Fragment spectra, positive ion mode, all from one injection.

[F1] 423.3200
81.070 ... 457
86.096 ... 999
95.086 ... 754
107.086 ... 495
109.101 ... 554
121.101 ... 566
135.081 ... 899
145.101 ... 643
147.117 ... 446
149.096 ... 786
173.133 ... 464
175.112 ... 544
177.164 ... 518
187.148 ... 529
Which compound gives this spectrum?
Ranked ion formulas (unconfirmed): C24H43N2O4+ 0.84. Top candidate: [M+H]+ of C24H42N2O4. If C24H43N2O4+: peaks explained: 187.148 C14H19+, 177.164 C13H21+, 175.112 C12H15O+, 173.133 C13H17+, 149.096 C10H13O+, 147.117 C11H15+, 145.101 C11H13+, 135.081 C9H11O+, 109.101 C8H13+, 107.086 C8H11+, 95.086 C7H11+, 86.096 C5H12N+, 81.070 C6H9+. Eluted at 5.1 min.

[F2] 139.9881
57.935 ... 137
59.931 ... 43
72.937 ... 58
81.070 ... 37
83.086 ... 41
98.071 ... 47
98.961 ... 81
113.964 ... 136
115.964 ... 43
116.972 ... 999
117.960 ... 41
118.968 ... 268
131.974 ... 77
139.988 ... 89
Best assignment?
Reads as inorganic or metal-containing ion. Eluted at 5.4 min.

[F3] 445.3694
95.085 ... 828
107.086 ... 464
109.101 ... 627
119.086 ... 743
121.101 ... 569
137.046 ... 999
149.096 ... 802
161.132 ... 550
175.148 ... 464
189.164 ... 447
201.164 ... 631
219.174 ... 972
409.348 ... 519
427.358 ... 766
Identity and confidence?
Likely formula C29H48O3 ([M+H]+, ion C29H49O3+). Eluted at 5.1 min.
Peak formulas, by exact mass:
- 427.358: C29H47O2+ (loss of H2O)
- 409.348: C29H45O+ (loss of 2 H2O)
- 219.174: C15H23O+
- 201.164: C15H21+
- 189.164: C14H21+
- 175.148: C13H19+
- 161.132: C12H17+
- 149.096: C10H13O+
- 119.086: C9H11+
- 109.101: C8H13+
- 107.086: C8H11+
- 95.085: C7H11+

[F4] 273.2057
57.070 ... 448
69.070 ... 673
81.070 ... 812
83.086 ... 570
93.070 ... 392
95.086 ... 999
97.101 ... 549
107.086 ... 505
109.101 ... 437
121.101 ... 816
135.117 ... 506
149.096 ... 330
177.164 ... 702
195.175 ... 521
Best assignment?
Small ions: 109.101 C8H13+, 97.101 C7H13+, 95.086 C7H11+, 83.086 C6H11+, 81.070 C6H9+, 69.070 C5H9+, 57.070 C4H9+. Eluted at 5.2 min.

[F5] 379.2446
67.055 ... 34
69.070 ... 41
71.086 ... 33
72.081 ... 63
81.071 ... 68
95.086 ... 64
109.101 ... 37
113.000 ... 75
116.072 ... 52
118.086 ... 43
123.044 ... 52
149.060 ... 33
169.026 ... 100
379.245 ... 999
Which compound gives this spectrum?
Small ions: 118.086 C5H12NO2+, 109.101 C8H13+, 95.086 C7H11+, 81.071 C6H9+, 72.081 C4H10N+, 71.086 C5H11+, 69.070 C5H9+, 67.055 C5H7+. Eluted at 5.3 min.

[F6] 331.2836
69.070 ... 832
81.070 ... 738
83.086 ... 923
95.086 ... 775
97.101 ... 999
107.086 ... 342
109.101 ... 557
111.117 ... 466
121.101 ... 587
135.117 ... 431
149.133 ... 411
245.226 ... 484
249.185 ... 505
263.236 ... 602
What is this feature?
[M+H]+ of C19H38O4; a weak lead is methyl 10,18-dihydroxyoctadecanoate, COC(=O)CCCCCCCCC(O)CCCCCCCCO or something close to it. Class: Fatty Acyls. Eluted at 5.1 min.
Peak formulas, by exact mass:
- 263.236: C18H31O+ (loss of CH8O3)
- 245.226: C18H29+ (loss of CH10O4)
- 149.133: C11H17+
- 135.117: C10H15+
- 111.117: C8H15+
- 109.101: C8H13+
- 107.086: C8H11+
- 97.101: C7H13+
- 95.086: C7H11+
- 83.086: C6H11+
- 81.070: C6H9+
- 69.070: C5H9+
Chance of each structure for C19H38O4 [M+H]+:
- methyl 9,18-dihydroxyoctadecanoate, COC(=O)CCCCCCCC(O)CCCCCCCCCO, p=0.18
- methyl 10,18-dihydroxyoctadecanoate, COC(=O)CCCCCCCCC(O)CCCCCCCCO, p=0.16
- methyl 9,10-dihydroxyoctadecanoate, CCCCCCCCC(O)C(O)CCCCCCCC(=O)OC, p=0.04
- something else, p=0.62

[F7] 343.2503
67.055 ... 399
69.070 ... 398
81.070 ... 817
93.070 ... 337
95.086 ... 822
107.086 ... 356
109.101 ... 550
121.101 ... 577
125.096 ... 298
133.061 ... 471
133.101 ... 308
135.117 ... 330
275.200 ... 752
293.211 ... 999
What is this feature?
Likely formula C19H34O5 ([M+H]+, ion C19H35O5+). Eluted at 5.2 min.
Peak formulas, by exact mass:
- 293.211: C18H29O3+ (loss of CH6O2)
- 275.200: C18H27O2+ (loss of CH8O3)
- 135.117: C10H15+
- 133.101: C10H13+
- 125.096: C8H13O+
- 109.101: C8H13+
- 107.086: C8H11+
- 95.086: C7H11+
- 93.070: C7H9+
- 81.070: C6H9+
- 69.070: C5H9+
- 67.055: C5H7+
Chance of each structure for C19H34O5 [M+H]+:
- 13-Hydroxy-9-methoxy-10-oxo-11-octadecenoic acid, CCCCCC(O)C=CC(=O)C(CCCCCCCC(=O)O)OC, p=0.09
- something else, p=0.91

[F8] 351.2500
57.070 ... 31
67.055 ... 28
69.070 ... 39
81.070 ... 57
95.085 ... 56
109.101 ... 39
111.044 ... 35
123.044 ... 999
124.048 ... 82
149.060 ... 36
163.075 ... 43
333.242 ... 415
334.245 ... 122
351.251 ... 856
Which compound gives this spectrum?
Likely formula C19H36O4 ([M+Na]+, ion C19H36NaO4+). This ion alone may not settle the call. Eluted at 5.2 min.
Peak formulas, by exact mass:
- 351.251: C19H36NaO4+ precursor
- 333.242: C19H34NaO3+ (loss of H2O)
- 123.044: C7H7O2+
- 95.085: C7H11+
- 81.070: C6H9+

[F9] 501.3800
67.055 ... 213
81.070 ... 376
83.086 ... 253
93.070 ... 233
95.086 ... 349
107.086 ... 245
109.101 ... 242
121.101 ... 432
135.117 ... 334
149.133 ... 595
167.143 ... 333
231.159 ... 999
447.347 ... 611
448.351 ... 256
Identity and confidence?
Losses from the precursor: 3 H2O to 447.347. Small ions: 149.133 C11H17+, 135.117 C10H15+, 109.101 C8H13+, 107.086 C8H11+, 95.086 C7H11+, 93.070 C7H9+, 83.086 C6H11+, 81.070 C6H9+, 67.055 C5H7+. Eluted at 5.4 min.

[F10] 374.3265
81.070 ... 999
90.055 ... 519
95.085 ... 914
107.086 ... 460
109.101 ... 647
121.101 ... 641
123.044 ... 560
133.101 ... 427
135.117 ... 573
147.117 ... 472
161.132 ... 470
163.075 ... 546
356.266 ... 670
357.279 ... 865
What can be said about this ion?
Tentative composition C21H44NO4+. A better scan would help confirm this. Eluted at 5.2 min.
Peak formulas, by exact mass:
- 161.132: C12H17+
- 147.117: C11H15+
- 135.117: C10H15+
- 133.101: C10H13+
- 123.044: C7H7O2+
- 109.101: C8H13+
- 107.086: C8H11+
- 95.085: C7H11+
- 81.070: C6H9+

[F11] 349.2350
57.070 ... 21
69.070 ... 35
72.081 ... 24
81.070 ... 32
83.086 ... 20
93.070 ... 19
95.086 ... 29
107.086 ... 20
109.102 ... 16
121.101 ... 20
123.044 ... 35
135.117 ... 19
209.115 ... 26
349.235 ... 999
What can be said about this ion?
Small ions: 135.117 C10H15+, 109.102 C8H13+, 107.086 C8H11+, 95.086 C7H11+, 93.070 C7H9+, 83.086 C6H11+, 81.070 C6H9+, 72.081 C4H10N+, 69.070 C5H9+, 57.070 C4H9+. Eluted at 5.4 min.

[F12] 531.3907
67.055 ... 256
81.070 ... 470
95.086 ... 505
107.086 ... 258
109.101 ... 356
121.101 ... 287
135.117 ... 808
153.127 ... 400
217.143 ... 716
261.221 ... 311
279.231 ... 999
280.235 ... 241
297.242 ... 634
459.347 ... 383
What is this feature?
Likely formula C29H54O8 ([M+H]+, ion C29H55O8+). Eluted at 5.2 min.
Peak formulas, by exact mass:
- 459.347: C29H47O4+ (loss of H8O4)
- 297.242: C18H33O3+
- 279.231: C18H31O2+
- 261.221: C18H29O+
- 217.143: C11H21O4+
- 153.127: C10H17O+
- 135.117: C10H15+
- 109.101: C8H13+
- 107.086: C8H11+
- 95.086: C7H11+
- 81.070: C6H9+
- 67.055: C5H7+

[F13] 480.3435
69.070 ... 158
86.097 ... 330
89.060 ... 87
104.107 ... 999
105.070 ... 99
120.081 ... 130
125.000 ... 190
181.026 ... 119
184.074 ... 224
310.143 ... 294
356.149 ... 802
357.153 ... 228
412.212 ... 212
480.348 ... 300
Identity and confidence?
Likely formula C24H50NO6P ([M+H]+, ion C24H51NO6P+). Class: Glycerophospholipids. Eluted at 5.3 min.
Peak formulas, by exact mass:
- 480.348: C24H51NO6P+ precursor
- 310.143: C12H25NO6P+
- 184.074: C5H15NO4P+
- 181.026: C5H10O5P+
- 125.000: C2H6O4P+
- 120.081: C8H10N+
- 105.070: C8H9+
- 104.107: C5H14NO+
- 86.097: C5H12N+
- 69.070: C5H9+

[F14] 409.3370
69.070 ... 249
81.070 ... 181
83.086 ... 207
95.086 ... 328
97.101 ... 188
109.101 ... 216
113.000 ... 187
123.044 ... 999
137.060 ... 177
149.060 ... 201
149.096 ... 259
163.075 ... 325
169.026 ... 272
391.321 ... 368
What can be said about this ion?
Small ions: 109.101 C8H13+, 97.101 C7H13+, 95.086 C7H11+, 83.086 C6H11+, 81.070 C6H9+, 69.070 C5H9+. Eluted at 5.4 min.

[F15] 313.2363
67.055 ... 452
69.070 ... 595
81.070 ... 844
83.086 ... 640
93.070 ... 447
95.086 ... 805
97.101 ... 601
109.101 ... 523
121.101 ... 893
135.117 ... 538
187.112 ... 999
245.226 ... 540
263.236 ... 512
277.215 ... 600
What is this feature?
Ion formula C18H33O4+; adduct and structure open. Eluted at 5.2 min.
Peak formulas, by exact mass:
- 277.215: C18H29O2+ (loss of 2 H2O)
- 135.117: C10H15+
- 109.101: C8H13+
- 97.101: C7H13+
- 95.086: C7H11+
- 93.070: C7H9+
- 83.086: C6H11+
- 81.070: C6H9+
- 69.070: C5H9+
- 67.055: C5H7+

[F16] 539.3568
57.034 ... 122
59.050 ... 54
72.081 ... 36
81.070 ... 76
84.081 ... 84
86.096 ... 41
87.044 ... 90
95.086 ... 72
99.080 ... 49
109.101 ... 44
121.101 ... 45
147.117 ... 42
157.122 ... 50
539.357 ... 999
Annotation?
Small ions: 147.117 C11H15+, 109.101 C8H13+, 95.086 C7H11+, 87.044 C4H7O2+, 86.096 C5H12N+, 84.081 C5H10N+, 81.070 C6H9+, 72.081 C4H10N+, 59.050 C3H7O+, 57.034 C3H5O+. Often a marker: 86.096 (leucine or isoleucine immonium), 84.081 (lysine or pipecolate immonium); isomers are possible. Eluted at 5.1 min.

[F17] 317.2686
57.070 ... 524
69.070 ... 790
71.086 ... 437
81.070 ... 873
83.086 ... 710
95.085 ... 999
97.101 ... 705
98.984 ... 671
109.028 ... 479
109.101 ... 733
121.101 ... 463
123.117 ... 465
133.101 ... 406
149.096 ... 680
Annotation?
[M+H]+ of C18H36O4; a weak lead is 9,10-Dihydroxystearic acid, CCCCCCCCC(O)C(O)CCCCCCCC(=O)O or something close to it. Eluted at 5.1 min.
Peak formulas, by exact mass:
- 149.096: C10H13O+
- 133.101: C10H13+
- 123.117: C9H15+
- 109.101: C8H13+
- 97.101: C7H13+
- 95.085: C7H11+
- 83.086: C6H11+
- 81.070: C6H9+
- 71.086: C5H11+
- 69.070: C5H9+
- 57.070: C4H9+

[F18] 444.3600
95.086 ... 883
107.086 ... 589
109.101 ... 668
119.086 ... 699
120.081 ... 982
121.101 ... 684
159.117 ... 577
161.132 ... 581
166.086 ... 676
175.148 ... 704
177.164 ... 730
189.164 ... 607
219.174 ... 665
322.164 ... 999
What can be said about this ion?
Small ions: 161.132 C12H17+, 159.117 C12H15+, 120.081 C8H10N+, 119.086 C9H11+, 109.101 C8H13+, 107.086 C8H11+, 95.086 C7H11+. Often a marker: 120.081 (phenylalanine immonium); isomers are possible. Eluted at 5.3 min.

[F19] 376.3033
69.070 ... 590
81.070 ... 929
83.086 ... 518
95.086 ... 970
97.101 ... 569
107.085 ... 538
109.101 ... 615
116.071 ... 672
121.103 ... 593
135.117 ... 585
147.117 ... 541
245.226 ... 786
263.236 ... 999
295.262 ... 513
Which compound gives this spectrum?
Tentative composition C20H42NO5+. A better scan would help confirm this. Eluted at 5.2 min.
Peak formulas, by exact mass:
- 295.262: C19H35O2+ (loss of CH7NO3)
- 263.236: C18H31O+
- 245.226: C18H29+
- 147.117: C11H15+
- 135.117: C10H15+
- 109.101: C8H13+
- 107.085: C8H11+
- 97.101: C7H13+
- 95.086: C7H11+
- 83.086: C6H11+
- 81.070: C6H9+
- 69.070: C5H9+

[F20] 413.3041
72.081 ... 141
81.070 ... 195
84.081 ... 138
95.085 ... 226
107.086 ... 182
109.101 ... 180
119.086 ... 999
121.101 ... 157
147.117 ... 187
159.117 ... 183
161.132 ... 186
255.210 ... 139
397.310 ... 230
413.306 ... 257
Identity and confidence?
Small ions: 161.132 C12H17+, 159.117 C12H15+, 147.117 C11H15+, 119.086 C9H11+, 109.101 C8H13+, 107.086 C8H11+, 95.085 C7H11+, 84.081 C5H10N+, 81.070 C6H9+, 72.081 C4H10N+. Eluted at 5.1 min.

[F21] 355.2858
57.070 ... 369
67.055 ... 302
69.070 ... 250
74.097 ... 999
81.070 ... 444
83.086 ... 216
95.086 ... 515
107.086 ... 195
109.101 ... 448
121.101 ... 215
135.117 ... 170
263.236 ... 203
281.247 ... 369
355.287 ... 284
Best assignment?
Tentative composition C21H39O4+. Eluted at 5.4 min.
Peak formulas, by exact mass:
- 355.287: C21H39O4+ precursor
- 281.247: C18H33O2+ (loss of C3H6O2)
- 263.236: C18H31O+ (loss of C3H8O3)
- 135.117: C10H15+
- 109.101: C8H13+
- 107.086: C8H11+
- 95.086: C7H11+
- 83.086: C6H11+
- 81.070: C6H9+
- 69.070: C5H9+
- 67.055: C5H7+
- 57.070: C4H9+

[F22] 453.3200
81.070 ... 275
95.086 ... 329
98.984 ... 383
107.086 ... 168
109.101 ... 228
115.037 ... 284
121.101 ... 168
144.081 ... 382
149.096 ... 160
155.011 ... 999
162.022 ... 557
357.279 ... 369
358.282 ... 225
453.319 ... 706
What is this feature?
Small ions: 144.081 C10H10N+, 109.101 C8H13+, 107.086 C8H11+, 95.086 C7H11+, 81.070 C6H9+. Eluted at 5.4 min.

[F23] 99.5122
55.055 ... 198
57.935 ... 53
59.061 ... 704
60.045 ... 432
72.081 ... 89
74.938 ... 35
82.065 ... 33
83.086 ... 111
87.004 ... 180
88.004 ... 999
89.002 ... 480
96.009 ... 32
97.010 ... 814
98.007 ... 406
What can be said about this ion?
No confident match or formula. Eluted at 5.2 min.

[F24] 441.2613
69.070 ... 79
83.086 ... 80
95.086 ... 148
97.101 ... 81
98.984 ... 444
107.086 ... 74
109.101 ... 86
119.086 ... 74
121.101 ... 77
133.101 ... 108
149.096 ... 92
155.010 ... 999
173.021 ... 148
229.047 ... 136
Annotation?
A weak lead: LPG O-14:1, C20H41O8P, [M+H]+. Eluted at 5.2 min.
Peak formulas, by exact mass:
- 229.047: C6H14O7P+
- 173.021: C3H10O6P+
- 155.010: C3H8O5P+
- 149.096: C10H13O+
- 133.101: C10H13+
- 119.086: C9H11+
- 109.101: C8H13+
- 107.086: C8H11+
- 98.984: H4O4P+
- 97.101: C7H13+
- 95.086: C7H11+
- 83.086: C6H11+
- 69.070: C5H9+

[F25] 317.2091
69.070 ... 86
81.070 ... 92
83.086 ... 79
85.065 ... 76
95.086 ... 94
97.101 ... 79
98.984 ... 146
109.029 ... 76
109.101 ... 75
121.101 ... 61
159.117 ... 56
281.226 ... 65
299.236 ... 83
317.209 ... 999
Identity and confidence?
Ion formula C20H29O3+; adduct and structure open. A better scan would help confirm this. Eluted at 5.3 min.
Peak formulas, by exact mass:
- 317.209: C20H29O3+ precursor
- 159.117: C12H15+
- 109.101: C8H13+
- 109.029: C6H5O2+
- 97.101: C7H13+
- 95.086: C7H11+
- 85.065: C5H9O+
- 83.086: C6H11+
- 81.070: C6H9+
- 69.070: C5H9+
Chance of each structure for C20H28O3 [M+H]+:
- hydroxyretinoate, CC(C=CC1=C(C)C(O)CCC1(C)C)=CC=CC(C)=CC(=O)O, p=0.14
- something else, p=0.86

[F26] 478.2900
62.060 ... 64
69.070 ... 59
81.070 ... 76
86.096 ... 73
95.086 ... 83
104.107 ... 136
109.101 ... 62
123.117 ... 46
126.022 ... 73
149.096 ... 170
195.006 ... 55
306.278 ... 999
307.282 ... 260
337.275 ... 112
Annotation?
Likely formula C23H44NO7P ([M+H]+, ion C23H45NO7P+). Class: Glycerophospholipids. Eluted at 5.1 min.
Peak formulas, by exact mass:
- 337.275: C21H37O3+
- 306.278: C20H36NO+
- 195.006: C5H8O6P+
- 149.096: C10H13O+
- 123.117: C9H15+
- 109.101: C8H13+
- 104.107: C5H14NO+
- 95.086: C7H11+
- 86.096: C5H12N+
- 81.070: C6H9+
- 69.070: C5H9+
- 62.060: C2H8NO+
Chance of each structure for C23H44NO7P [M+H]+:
- GP-NAE 18:2, CCCCCC=CCC=CCCCCCCCC(=O)NCCOP(=O)(O)OCC(O)CO, p=0.48
- CCCCCC=CCC=CCCCCCCCC(=O)C(CN)OP(=O)(O)OCC(O)CO, p=0.05
- something else, p=0.47

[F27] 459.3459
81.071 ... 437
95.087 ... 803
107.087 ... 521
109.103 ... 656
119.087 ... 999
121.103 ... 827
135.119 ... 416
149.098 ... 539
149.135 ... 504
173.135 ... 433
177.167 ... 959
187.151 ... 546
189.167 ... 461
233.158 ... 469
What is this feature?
Small ions: 107.087 C8H11+, 95.087 C7H11+, 81.071 C6H9+. Eluted at 5.1 min.

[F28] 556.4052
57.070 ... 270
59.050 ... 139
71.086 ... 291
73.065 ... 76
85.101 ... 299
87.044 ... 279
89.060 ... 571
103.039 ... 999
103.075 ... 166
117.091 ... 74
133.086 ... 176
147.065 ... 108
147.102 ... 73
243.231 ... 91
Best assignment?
Likely CCCCCCCCCCCOCCOCCOCCOCCOCCOCCOCCOCC(=O)O or a close isomer (C27H54O10, [M+NH4]+). Class: Carboxylic acids and derivatives. Eluted at 5.4 min.
Peak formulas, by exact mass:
- 243.231: C15H31O2+
- 147.102: C7H15O3+
- 147.065: C6H11O4+
- 133.086: C6H13O3+
- 117.091: C6H13O2+
- 103.075: C5H11O2+
- 103.039: C4H7O3+
- 89.060: C4H9O2+
- 87.044: C4H7O2+
- 85.101: C6H13+
- 73.065: C4H9O+
- 71.086: C5H11+
- 59.050: C3H7O+
- 57.070: C4H9+
Chance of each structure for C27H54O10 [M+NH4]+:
- CCCCCCCCCCCOCCOCCOCCOCCOCCOCCOCCOCC(=O)O, p=0.73
- something else, p=0.27

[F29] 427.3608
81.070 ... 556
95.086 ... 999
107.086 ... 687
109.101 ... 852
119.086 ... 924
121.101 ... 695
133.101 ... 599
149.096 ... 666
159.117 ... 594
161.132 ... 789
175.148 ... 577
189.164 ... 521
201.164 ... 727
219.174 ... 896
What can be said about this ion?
Ranked ion formulas (unconfirmed): C23H47N4O3+ 0.52. Top candidate: [M+H]+ of C23H46N4O3. If C23H47N4O3+: assigned ions: 219.174 C15H23O+, 201.164 C15H21+, 189.164 C14H21+, 175.148 C13H19+, 161.132 C12H17+, 159.117 C12H15+, 149.096 C10H13O+, 133.101 C10H13+, 119.086 C9H11+, 109.101 C8H13+, 107.086 C8H11+, 95.086 C7H11+, 81.070 C6H9+. Eluted at 5.1 min.

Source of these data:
Source: Mus musculus
Instrument: Q Exactive
Material: feces
Treatment: intermittent hypoxia and hypercapnia
Time: age 10 weeks
Genotype: Ldlr knockout
Medium: high-fat diet
Health: obstructive sleep apnea model
Method: RPLC positive mode Q Exactive
Study: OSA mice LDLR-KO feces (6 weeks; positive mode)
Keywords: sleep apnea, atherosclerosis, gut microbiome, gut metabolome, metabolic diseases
